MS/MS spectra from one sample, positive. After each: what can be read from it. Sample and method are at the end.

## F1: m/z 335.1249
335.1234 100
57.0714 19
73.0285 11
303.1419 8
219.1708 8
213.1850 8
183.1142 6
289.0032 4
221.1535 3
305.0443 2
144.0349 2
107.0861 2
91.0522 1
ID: Small ions: 107.0861 C8H11+, 73.0285 C3H5O2+.

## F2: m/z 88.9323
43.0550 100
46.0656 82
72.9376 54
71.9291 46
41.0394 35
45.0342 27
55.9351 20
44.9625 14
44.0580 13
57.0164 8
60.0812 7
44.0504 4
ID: Reads as iron adduct ion (FeHO2+).

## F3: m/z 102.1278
58.0656 100 C3H8N+ (C3H8 lost)
102.1275 64 precursor
46.0655 42 C2H8N+ (C4H8 lost)
74.0965 40 C4H12N+ (C2H4 lost)
72.0816 14 C4H10N+ (C2H6 lost)
44.0502 12 C2H6N+ (C4H10 lost)
57.0700 8 C4H9+ (C2H7N lost)
74.0594 4
ID: [M+H]+ of C6H15N, probably Triethylamine, CCN(CC)CC.
Possible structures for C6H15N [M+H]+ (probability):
- Triethylamine, CCN(CC)CC: 0.80
- something else: 0.20

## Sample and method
Organism: Homo sapiens
Acquired on: 6545 Q-TOF LC/MS
Project: Metabolomics Workbench ST001753 - GNPS Modifying Chromatography Conditions for Improved Unknown Feature Identification in Untargeted Metabolomics
